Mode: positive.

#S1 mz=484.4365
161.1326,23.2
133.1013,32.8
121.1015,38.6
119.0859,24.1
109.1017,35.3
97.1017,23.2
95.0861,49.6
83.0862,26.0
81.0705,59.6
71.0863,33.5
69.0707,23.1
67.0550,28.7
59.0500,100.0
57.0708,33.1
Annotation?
By mass alone: 121.1015 C9H13+, 119.0859 C9H11+, 109.1017 C8H13+, 95.0861 C7H11+, 83.0862 C6H11+, 81.0705 C6H9+, 71.0863 C5H11+, 67.0550 C5H7+. Retention 54.1 min.

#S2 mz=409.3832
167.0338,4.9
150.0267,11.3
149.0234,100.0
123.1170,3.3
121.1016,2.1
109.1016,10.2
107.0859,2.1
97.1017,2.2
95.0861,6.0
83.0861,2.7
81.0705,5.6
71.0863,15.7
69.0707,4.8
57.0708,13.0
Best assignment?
By mass alone: 109.1016 C8H13+, 95.0861 C7H11+, 81.0705 C6H9+, 71.0863 C5H11+. Retention 54.1 min.

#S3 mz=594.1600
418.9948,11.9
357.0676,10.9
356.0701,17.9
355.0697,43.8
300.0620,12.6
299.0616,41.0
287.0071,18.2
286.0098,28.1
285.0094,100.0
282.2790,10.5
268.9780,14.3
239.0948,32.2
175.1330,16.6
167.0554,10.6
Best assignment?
Reads as siloxane background ion. Retention 54.2 min.

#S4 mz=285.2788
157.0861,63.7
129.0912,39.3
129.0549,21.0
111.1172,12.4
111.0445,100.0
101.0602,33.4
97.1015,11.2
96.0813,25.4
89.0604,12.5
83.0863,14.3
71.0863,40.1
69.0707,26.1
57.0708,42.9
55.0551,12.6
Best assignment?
By mass alone: 129.0912 C7H13O2+, 111.1172 C8H15+, 101.0602 C5H9O2+, 97.1015 C7H13+, 89.0604 C4H9O2+, 83.0863 C6H11+, 71.0863 C5H11+, 69.0707 C5H9+. Retention 54.2 min.

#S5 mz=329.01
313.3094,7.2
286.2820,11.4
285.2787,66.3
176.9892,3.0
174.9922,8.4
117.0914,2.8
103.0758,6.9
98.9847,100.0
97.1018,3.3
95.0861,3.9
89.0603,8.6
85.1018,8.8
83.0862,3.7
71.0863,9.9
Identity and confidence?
By mass alone: 103.0758 C5H11O2+, 89.0603 C4H9O2+, 85.1018 C6H13+, 71.0863 C5H11+. Retention 54.2 min.

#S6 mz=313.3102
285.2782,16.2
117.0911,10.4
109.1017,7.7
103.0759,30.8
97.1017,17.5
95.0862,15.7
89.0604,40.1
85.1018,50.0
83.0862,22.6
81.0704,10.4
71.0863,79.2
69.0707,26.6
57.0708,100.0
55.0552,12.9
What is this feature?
By mass alone: 103.0759 C5H11O2+, 97.1017 C7H13+, 95.0862 C7H11+, 89.0604 C4H9O2+, 85.1018 C6H13+, 83.0862 C6H11+, 71.0863 C5H11+, 69.0707 C5H9+. Possible markers: 89.0604 (polyethylene glycol unit). Retention 54.2 min.

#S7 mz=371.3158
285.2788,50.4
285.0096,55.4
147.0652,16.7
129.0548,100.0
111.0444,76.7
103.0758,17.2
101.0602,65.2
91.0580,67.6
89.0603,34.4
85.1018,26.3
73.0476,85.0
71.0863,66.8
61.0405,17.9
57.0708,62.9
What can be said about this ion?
By mass alone: 129.0548 C6H9O3+, 111.0444 C6H7O2+, 103.0758 C5H11O2+, 101.0602 C5H9O2+, 89.0603 C4H9O2+, 85.1018 C6H13+, 71.0863 C5H11+. Possible markers: 89.0603 (polyethylene glycol unit). Retention 54.2 min.

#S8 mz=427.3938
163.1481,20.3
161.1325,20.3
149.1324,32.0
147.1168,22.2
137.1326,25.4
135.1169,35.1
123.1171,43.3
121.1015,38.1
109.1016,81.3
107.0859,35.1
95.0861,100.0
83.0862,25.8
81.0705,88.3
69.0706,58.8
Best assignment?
By mass alone: 135.1169 C10H15+, 123.1171 C9H15+, 121.1015 C9H13+, 109.1016 C8H13+, 107.0859 C8H11+, 95.0861 C7H11+, 81.0705 C6H9+, 69.0706 C5H9+. Retention 54.3 min.

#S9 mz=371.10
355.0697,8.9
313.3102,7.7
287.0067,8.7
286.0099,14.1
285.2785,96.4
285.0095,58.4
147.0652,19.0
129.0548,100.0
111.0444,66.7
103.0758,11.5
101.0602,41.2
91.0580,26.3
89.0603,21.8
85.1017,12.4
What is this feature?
By mass alone: 129.0548 C6H9O3+, 111.0444 C6H7O2+, 103.0758 C5H11O2+, 101.0602 C5H9O2+, 89.0603 C4H9O2+, 85.1017 C6H13+. Possible markers: 89.0603 (polyethylene glycol unit). Retention 54.3 min.

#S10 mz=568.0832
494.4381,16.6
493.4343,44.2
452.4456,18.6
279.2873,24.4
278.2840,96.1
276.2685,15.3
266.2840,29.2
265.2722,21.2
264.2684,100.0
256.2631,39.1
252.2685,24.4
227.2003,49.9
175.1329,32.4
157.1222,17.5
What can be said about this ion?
Unassigned. Retention 54.3 min.

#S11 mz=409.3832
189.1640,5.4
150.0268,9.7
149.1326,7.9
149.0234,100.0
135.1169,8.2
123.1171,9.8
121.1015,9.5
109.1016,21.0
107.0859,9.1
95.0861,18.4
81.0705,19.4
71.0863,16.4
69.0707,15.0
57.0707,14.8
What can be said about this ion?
By mass alone: 123.1171 C9H15+, 121.1015 C9H13+, 109.1016 C8H13+, 95.0861 C7H11+, 81.0705 C6H9+, 71.0863 C5H11+, 69.0707 C5H9+, 57.0707 C4H9+. Retention 54.3 min.

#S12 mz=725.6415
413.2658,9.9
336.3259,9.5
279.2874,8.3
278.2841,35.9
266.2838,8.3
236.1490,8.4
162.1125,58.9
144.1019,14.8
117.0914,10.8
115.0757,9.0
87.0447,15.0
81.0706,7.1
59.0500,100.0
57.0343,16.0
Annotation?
By mass alone: 117.0914 C6H13O2+, 115.0757 C6H11O2+, 87.0447 C4H7O2+, 81.0706 C6H9+, 59.0500 C3H7O+, 57.0343 C3H5O+. Retention 54.3 min.

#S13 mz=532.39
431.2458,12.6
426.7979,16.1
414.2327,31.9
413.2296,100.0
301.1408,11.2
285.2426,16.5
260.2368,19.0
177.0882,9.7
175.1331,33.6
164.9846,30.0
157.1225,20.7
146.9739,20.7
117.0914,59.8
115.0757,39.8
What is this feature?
By mass alone: 117.0914 C6H13O2+, 115.0757 C6H11O2+. Retention 54.3 min.

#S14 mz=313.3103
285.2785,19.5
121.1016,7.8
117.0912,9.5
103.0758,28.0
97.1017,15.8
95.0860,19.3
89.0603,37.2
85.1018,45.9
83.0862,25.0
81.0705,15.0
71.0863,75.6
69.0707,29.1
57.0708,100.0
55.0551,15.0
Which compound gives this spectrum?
By mass alone: 103.0758 C5H11O2+, 97.1017 C7H13+, 95.0860 C7H11+, 89.0603 C4H9O2+, 85.1018 C6H13+, 83.0862 C6H11+, 71.0863 C5H11+, 69.0707 C5H9+. Possible markers: 89.0603 (polyethylene glycol unit). Retention 54.4 min.

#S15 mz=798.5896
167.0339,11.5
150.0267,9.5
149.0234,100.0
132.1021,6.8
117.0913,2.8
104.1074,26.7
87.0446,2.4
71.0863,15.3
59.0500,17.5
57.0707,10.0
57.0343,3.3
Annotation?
By mass alone: 104.1074 C5H14NO+, 71.0863 C5H11+, 59.0500 C3H7O+, 57.0707 C4H9+. Possible markers: 104.1074 (choline). Retention 54.4 min.

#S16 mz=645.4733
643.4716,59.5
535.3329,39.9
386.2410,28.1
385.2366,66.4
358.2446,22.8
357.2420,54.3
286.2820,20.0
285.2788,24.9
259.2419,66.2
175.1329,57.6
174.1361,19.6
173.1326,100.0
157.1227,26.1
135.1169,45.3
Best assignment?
By mass alone: 157.1227 C9H17O2+, 135.1169 C10H15+. Retention 54.4 min.

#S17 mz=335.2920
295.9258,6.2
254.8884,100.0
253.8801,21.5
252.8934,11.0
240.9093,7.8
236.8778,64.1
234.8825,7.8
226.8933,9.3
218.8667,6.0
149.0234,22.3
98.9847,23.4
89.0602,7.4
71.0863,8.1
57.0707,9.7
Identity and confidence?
By mass alone: 89.0602 C4H9O2+, 71.0863 C5H11+. Retention 54.4 min.

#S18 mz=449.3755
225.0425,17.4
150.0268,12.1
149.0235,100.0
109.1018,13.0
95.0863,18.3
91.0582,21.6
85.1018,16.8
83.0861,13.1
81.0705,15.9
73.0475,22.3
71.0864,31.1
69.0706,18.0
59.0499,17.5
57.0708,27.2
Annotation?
By mass alone: 109.1018 C8H13+, 95.0863 C7H11+, 85.1018 C6H13+, 83.0861 C6H11+, 81.0705 C6H9+, 71.0864 C5H11+, 69.0706 C5H9+, 59.0499 C3H7O+. Retention 54.4 min.

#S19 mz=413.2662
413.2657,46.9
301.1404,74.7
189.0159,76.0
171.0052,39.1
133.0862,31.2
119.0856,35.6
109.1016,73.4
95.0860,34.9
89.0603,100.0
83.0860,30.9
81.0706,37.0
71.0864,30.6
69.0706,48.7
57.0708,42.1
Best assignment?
By mass alone: 119.0856 C9H11+, 109.1016 C8H13+, 95.0860 C7H11+, 89.0603 C4H9O2+, 83.0860 C6H11+, 81.0706 C6H9+, 71.0864 C5H11+, 69.0706 C5H9+. Possible markers: 89.0603 (polyethylene glycol unit). Retention 54.4 min.

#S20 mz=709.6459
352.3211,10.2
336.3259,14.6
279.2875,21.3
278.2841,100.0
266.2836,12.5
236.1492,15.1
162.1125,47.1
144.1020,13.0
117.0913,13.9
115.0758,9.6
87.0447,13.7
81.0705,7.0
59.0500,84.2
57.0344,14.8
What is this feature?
By mass alone: 117.0913 C6H13O2+, 115.0758 C6H11O2+, 87.0447 C4H7O2+, 81.0705 C6H9+, 59.0500 C3H7O+. Retention 54.4 min.

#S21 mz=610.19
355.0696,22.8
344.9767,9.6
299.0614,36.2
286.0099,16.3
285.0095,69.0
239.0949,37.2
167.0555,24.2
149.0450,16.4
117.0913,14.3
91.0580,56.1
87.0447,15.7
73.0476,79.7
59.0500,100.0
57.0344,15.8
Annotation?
Reads as siloxane background ion. Retention 54.4 min.

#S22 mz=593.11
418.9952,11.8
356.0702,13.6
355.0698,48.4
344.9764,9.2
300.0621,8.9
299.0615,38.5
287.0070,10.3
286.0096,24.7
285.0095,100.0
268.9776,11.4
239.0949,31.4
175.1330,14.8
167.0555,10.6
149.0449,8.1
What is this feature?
Reads as siloxane background ion. Retention 54.4 min.

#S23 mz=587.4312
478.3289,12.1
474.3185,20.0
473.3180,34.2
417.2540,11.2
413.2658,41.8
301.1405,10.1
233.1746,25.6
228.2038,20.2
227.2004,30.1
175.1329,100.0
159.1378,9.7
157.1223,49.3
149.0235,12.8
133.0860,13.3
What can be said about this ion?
No confident match or formula. Retention 54.4 min.

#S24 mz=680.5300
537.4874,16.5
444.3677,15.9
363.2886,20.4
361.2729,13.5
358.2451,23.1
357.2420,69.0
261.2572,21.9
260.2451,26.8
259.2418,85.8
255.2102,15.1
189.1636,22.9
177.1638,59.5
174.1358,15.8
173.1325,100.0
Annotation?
Unknown. Retention 54.4 min.

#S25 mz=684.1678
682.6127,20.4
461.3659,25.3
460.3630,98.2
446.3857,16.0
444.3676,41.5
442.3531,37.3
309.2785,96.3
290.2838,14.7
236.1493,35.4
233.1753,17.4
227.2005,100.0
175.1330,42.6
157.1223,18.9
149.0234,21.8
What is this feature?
No confident match or formula. Retention 54.4 min.

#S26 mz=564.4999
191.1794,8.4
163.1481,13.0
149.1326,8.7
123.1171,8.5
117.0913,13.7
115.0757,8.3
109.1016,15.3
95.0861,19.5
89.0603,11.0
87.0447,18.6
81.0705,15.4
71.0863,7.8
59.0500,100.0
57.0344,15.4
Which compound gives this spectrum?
By mass alone: 149.1326 C11H17+, 117.0913 C6H13O2+, 109.1016 C8H13+, 95.0861 C7H11+, 89.0603 C4H9O2+, 87.0447 C4H7O2+, 81.0705 C6H9+, 59.0500 C3H7O+. Retention 54.4 min.

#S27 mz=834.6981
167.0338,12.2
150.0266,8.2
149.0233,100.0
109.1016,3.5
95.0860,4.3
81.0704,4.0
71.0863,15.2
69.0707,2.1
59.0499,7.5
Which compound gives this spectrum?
By mass alone: 71.0863 C5H11+, 59.0499 C3H7O+. Retention 54.5 min.

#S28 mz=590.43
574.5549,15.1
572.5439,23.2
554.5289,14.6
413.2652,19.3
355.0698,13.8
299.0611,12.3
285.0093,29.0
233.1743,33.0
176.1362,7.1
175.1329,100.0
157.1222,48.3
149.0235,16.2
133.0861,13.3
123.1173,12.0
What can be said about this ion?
By mass alone: 123.1173 C9H15+. Retention 54.5 min.

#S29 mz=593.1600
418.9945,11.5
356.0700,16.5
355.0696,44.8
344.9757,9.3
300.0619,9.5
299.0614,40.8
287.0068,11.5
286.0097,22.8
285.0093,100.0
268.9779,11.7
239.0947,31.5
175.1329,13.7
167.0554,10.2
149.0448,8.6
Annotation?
Reads as siloxane background ion. Retention 54.5 min.

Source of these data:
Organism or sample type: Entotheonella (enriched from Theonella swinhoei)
MS platform: Q Exactive
Title: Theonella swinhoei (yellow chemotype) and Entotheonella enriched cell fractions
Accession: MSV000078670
